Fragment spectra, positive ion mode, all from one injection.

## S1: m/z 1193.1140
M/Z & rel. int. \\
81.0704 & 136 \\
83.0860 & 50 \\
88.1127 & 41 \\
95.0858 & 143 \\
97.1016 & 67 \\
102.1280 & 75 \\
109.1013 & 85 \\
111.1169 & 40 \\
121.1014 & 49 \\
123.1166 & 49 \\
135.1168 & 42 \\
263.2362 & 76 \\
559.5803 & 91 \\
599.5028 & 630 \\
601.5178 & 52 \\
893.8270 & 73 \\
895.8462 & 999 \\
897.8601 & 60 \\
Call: By mass alone: 109.1013 C8H13+, 102.1280 C6H16N+, 97.1016 C7H13+, 95.0858 C7H11+, 81.0704 C6H9+. Elutes at 18.5 min. CE 25.

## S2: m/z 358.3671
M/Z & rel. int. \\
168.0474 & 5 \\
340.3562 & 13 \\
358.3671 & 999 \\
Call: Best ion formula, uncertain: C22H48NO2+. A better scan would help confirm this. Elutes at 18.5 min. CE 25.

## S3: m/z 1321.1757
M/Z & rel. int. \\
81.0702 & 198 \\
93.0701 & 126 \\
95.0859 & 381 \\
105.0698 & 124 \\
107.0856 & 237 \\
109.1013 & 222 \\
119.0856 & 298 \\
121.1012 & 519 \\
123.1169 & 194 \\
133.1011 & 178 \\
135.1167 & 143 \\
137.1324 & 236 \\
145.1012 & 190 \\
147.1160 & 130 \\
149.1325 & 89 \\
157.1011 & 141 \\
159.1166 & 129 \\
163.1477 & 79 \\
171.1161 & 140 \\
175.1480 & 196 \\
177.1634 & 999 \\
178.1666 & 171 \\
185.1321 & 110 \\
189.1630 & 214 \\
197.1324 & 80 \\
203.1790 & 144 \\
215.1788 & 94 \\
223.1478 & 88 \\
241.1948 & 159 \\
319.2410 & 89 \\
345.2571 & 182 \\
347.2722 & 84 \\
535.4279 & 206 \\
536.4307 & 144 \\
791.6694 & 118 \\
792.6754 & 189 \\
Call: By mass alone: 163.1477 C12H19+, 159.1166 C12H15+, 157.1011 C12H13+, 149.1325 C11H17+, 145.1012 C11H13+, 137.1324 C10H17+, 135.1167 C10H15+, 133.1011 C10H13+, 123.1169 C9H15+, 121.1012 C9H13+, 119.0856 C9H11+, 109.1013 C8H13+, 107.0856 C8H11+, 105.0698 C8H9+, 95.0859 C7H11+, 93.0701 C7H9+, 81.0702 C6H9+. Elutes at 18.5 min. CE 25.

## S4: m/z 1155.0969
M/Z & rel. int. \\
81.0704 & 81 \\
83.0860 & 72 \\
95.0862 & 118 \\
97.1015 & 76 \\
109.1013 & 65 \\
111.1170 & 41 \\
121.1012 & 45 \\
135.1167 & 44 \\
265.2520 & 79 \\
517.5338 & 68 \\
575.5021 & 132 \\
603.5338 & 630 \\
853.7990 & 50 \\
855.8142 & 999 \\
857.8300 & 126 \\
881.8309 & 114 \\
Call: Best ion formula, uncertain: C75H144NO6+. Elutes at 18.5 min. CE 25.
Annotated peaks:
- 81.0704 C6H9+
- 83.0860 C6H11+
- 95.0862 C7H11+
- 97.1015 C7H13+
- 109.1013 C8H13+
- 111.1170 C8H15+
- 121.1012 C9H13+
- 135.1167 C10H15+
- 265.2520 C18H33O+
- 517.5338 C36H69O+
- 853.7990 C57H105O4+
- 855.8142 C57H107O4+
- 857.8300 C57H109O4+
- 881.8309 C59H109O4+

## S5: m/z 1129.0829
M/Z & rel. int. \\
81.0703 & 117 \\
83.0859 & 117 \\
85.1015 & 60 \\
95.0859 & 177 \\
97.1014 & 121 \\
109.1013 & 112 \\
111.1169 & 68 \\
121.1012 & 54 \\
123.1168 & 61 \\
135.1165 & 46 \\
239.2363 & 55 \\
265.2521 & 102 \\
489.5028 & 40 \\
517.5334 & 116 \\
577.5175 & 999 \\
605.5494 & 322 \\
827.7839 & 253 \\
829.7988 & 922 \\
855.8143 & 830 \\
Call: Composition C73H142NO6+; not identified further. Likely class: Glycerolipids. Elutes at 18.5 min. CE 25.
Annotated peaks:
- 81.0703 C6H9+
- 83.0859 C6H11+
- 85.1015 C6H13+
- 95.0859 C7H11+
- 97.1014 C7H13+
- 109.1013 C8H13+
- 111.1169 C8H15+
- 121.1012 C9H13+
- 123.1168 C9H15+
- 135.1165 C10H15+
- 239.2363 C16H31O+
- 265.2521 C18H33O+
- 489.5028 C34H65O+
- 517.5334 C36H69O+
- 827.7839 C55H103O4+
- 829.7988 C55H105O4+
- 855.8143 C57H107O4+

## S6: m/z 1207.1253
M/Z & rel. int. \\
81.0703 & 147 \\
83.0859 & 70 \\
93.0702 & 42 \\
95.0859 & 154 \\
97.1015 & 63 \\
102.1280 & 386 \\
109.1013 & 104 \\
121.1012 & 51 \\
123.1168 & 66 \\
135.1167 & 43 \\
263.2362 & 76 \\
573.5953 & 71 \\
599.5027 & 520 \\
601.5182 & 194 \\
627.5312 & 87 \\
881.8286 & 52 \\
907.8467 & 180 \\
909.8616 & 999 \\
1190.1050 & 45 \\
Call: By mass alone: 123.1168 C9H15+, 121.1012 C9H13+, 109.1013 C8H13+, 102.1280 C6H16N+, 97.1015 C7H13+, 95.0859 C7H11+, 83.0859 C6H11+, 81.0703 C6H9+. Elutes at 18.6 min. CE 25.

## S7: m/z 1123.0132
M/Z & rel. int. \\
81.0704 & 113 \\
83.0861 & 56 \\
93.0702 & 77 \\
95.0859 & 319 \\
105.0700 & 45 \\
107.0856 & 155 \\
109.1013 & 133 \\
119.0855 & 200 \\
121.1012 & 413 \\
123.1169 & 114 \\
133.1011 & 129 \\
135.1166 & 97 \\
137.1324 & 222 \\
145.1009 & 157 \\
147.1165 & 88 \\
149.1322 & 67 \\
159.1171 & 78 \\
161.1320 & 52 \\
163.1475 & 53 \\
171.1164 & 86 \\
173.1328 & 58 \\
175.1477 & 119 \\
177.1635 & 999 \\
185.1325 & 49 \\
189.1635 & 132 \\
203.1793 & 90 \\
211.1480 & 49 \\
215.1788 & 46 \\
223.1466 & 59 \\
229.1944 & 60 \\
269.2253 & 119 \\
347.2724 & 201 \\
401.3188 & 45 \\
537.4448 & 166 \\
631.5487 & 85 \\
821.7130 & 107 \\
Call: By mass alone: 173.1328 C13H17+, 171.1164 C13H15+, 161.1320 C12H17+, 159.1171 C12H15+, 149.1322 C11H17+, 147.1165 C11H15+, 145.1009 C11H13+, 137.1324 C10H17+, 135.1166 C10H15+, 133.1011 C10H13+, 123.1169 C9H15+, 121.1012 C9H13+, 119.0855 C9H11+, 109.1013 C8H13+, 107.0856 C8H11+, 95.0859 C7H11+, 93.0702 C7H9+, 83.0861 C6H11+, 81.0704 C6H9+. Elutes at 18.6 min. CE 25.

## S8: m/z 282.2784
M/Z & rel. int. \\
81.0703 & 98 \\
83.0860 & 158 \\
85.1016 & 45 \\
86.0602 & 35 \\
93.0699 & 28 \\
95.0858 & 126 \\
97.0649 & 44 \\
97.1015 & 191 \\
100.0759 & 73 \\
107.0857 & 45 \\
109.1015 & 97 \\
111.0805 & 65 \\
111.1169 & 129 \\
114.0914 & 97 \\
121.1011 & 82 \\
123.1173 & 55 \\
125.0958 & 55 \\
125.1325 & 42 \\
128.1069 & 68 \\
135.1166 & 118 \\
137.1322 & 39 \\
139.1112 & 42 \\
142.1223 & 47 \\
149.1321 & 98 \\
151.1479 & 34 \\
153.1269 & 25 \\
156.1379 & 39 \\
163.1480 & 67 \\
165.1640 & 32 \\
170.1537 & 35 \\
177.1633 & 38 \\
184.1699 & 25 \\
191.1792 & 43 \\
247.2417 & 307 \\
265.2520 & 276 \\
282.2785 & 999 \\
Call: Tentatively the lipid FA 18:1 amide (C18H35NO, [M+H]+). Elutes at 18.6 min. CE 25.
Annotated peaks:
- 81.0703 C6H9+
- 83.0860 C6H11+
- 85.1016 C6H13+
- 86.0602 C4H8NO+
- 93.0699 C7H9+
- 95.0858 C7H11+
- 97.0649 C6H9O+
- 97.1015 C7H13+
- 100.0759 C5H10NO+
- 107.0857 C8H11+
- 109.1015 C8H13+
- 111.0805 C7H11O+
- 111.1169 C8H15+
- 114.0914 C6H12NO+
- 121.1011 C9H13+
- 123.1173 C9H15+
- 125.0958 C8H13O+
- 125.1325 C9H17+
- 128.1069 C7H14NO+
- 135.1166 C10H15+
- 137.1322 C10H17+
- 139.1112 C9H15O+
- 142.1223 C8H16NO+
- 149.1321 C11H17+
- 151.1479 C11H19+
- 153.1269 C10H17O+
- 156.1379 C9H18NO+
- 165.1640 C12H21+
- 170.1537 C10H20NO+
- 184.1699 C11H22NO+
- 247.2417 C18H31+
- 265.2520 C18H33O+
- 282.2785 C18H36NO+ precursor

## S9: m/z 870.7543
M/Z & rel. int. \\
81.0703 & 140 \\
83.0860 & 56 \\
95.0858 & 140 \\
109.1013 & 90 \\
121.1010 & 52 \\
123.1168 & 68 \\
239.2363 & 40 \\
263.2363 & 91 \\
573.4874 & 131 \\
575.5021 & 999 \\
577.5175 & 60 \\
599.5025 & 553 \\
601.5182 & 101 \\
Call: Best ion formula, uncertain: C55H100NO6+. Elutes at 18.6 min. CE 25.
Annotated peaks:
- 81.0703 C6H9+
- 83.0860 C6H11+
- 95.0858 C7H11+
- 109.1013 C8H13+
- 121.1010 C9H13+
- 123.1168 C9H15+
- 239.2363 C16H31O+
- 263.2363 C18H31O+
- 573.4874 C37H65O4+
- 575.5021 C37H67O4+
- 577.5175 C37H69O4+
- 599.5025 C39H67O4+
- 601.5182 C39H69O4+

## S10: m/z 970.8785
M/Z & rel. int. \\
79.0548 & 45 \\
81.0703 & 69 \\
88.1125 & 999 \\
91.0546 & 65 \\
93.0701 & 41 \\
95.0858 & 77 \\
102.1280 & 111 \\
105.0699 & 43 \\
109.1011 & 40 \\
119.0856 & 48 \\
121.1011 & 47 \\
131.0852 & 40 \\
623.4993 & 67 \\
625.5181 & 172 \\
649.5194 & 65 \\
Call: Best ion formula, uncertain: C60H117NNaO6+. This ion alone may not settle the call. Elutes at 18.6 min. CE 25.
Annotated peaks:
- 79.0548 C6H7+
- 81.0703 C6H9+
- 88.1125 C5H14N+
- 91.0546 C7H7+
- 93.0701 C7H9+
- 95.0858 C7H11+
- 102.1280 C6H16N+
- 105.0699 C8H9+
- 109.1011 C8H13+
- 119.0856 C9H11+
- 121.1011 C9H13+
- 131.0852 C10H11+

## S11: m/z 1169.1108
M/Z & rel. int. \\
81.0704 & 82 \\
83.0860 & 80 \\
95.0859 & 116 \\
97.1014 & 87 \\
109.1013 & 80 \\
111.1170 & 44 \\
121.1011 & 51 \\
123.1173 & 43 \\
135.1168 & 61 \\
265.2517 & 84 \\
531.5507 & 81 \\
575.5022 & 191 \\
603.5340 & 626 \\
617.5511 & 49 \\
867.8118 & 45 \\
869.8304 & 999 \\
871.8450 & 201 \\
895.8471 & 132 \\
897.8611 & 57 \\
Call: Likely formula C76H142O6 ([M+NH4]+, ion C76H146NO6+). Likely class: Glycerolipids. Elutes at 18.6 min. CE 25.
Annotated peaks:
- 81.0704 C6H9+
- 83.0860 C6H11+
- 95.0859 C7H11+
- 97.1014 C7H13+
- 109.1013 C8H13+
- 111.1170 C8H15+
- 121.1011 C9H13+
- 123.1173 C9H15+
- 135.1168 C10H15+
- 869.8304 C58H109O4+
- 895.8471 C60H111O4+
- 897.8611 C60H113O4+

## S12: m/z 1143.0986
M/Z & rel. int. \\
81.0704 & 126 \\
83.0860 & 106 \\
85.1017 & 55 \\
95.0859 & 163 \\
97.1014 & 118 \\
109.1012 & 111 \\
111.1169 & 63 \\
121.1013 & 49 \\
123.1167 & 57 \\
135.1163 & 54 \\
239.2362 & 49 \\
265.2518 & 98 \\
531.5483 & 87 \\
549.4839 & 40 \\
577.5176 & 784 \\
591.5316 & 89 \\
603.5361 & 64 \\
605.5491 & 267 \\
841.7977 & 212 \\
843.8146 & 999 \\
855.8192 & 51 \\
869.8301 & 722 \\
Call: By mass alone: 123.1167 C9H15+, 111.1169 C8H15+, 109.1012 C8H13+, 97.1014 C7H13+, 95.0859 C7H11+, 85.1017 C6H13+, 83.0860 C6H11+, 81.0704 C6H9+. Elutes at 18.6 min. CE 25.

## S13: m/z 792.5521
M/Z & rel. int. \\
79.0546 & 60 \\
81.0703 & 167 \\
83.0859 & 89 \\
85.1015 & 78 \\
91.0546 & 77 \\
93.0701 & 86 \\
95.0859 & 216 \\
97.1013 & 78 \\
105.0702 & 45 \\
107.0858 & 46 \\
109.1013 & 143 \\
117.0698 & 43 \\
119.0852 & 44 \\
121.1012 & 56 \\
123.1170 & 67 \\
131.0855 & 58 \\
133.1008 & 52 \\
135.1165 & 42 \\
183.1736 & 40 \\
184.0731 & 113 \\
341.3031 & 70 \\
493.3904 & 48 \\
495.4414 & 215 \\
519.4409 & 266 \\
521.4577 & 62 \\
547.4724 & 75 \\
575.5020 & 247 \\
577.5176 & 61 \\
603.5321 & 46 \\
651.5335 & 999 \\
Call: Composition C45H79NO8P+; not identified further. Likely class: Glycerophospholipids. The spectrum may be mixed. Elutes at 18.6 min. CE 25.
Annotated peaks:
- 79.0546 C6H7+
- 81.0703 C6H9+
- 83.0859 C6H11+
- 85.1015 C6H13+
- 91.0546 C7H7+
- 93.0701 C7H9+
- 95.0859 C7H11+
- 97.1013 C7H13+
- 105.0702 C8H9+
- 107.0858 C8H11+
- 109.1013 C8H13+
- 117.0698 C9H9+
- 119.0852 C9H11+
- 121.1012 C9H13+
- 123.1170 C9H15+
- 131.0855 C10H11+
- 133.1008 C10H13+
- 135.1165 C10H15+
- 184.0731 C5H15NO4P+
- 493.3904 C30H53O5+
- 495.4414 C31H59O4+
- 519.4409 C33H59O4+
- 521.4577 C33H61O4+
- 547.4724 C35H63O4+
- 575.5020 C37H67O4+
- 577.5176 C37H69O4+

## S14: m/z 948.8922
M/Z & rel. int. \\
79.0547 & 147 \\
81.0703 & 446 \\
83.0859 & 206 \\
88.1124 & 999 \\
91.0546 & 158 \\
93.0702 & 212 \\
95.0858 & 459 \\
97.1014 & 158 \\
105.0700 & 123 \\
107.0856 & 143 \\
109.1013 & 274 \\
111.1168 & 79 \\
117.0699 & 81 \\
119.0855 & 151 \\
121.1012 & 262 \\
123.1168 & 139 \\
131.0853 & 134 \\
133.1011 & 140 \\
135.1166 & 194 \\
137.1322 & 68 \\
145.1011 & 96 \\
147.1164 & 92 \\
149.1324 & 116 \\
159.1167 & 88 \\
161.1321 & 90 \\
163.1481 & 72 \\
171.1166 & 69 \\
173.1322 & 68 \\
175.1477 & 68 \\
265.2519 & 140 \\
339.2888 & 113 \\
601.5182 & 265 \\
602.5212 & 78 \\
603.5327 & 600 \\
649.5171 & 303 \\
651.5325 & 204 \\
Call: Best ion formula, uncertain: C60H118NO6+. Elutes at 18.7 min. CE 25.
Annotated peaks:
- 79.0547 C6H7+
- 81.0703 C6H9+
- 83.0859 C6H11+
- 91.0546 C7H7+
- 93.0702 C7H9+
- 95.0858 C7H11+
- 97.1014 C7H13+
- 105.0700 C8H9+
- 107.0856 C8H11+
- 109.1013 C8H13+
- 111.1168 C8H15+
- 117.0699 C9H9+
- 119.0855 C9H11+
- 121.1012 C9H13+
- 123.1168 C9H15+
- 131.0853 C10H11+
- 133.1011 C10H13+
- 135.1166 C10H15+
- 137.1322 C10H17+
- 145.1011 C11H13+
- 147.1164 C11H15+
- 149.1324 C11H17+
- 159.1167 C12H15+
- 161.1321 C12H17+
- 163.1481 C12H19+
- 171.1166 C13H15+
- 173.1322 C13H17+
- 175.1477 C13H19+
- 265.2519 C18H33O+
- 339.2888 C21H39O3+

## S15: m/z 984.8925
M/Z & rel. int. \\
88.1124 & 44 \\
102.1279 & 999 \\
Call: Best ion formula, uncertain: C63H118NO6+. Elutes at 18.7 min. CE 25.

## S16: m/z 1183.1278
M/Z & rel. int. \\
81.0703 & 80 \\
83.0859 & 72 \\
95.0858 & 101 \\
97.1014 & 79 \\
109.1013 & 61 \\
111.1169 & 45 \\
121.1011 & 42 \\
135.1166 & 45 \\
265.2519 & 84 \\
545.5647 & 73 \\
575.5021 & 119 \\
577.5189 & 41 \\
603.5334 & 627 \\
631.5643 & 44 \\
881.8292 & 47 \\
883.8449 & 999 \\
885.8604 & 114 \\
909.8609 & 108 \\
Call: Composition C77H148NO6+; not identified further. Elutes at 18.7 min. CE 25.

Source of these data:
Acquired on: Thermo Q Exactive Plus Orbitrap
Run details: method: positive mode, reversed phase C18; run type: pooled QC; chromatography: Reversed phase; ACQUITY UPLC CSH C18 (100 x 2.1mm,1.7um); material: Liver
Title: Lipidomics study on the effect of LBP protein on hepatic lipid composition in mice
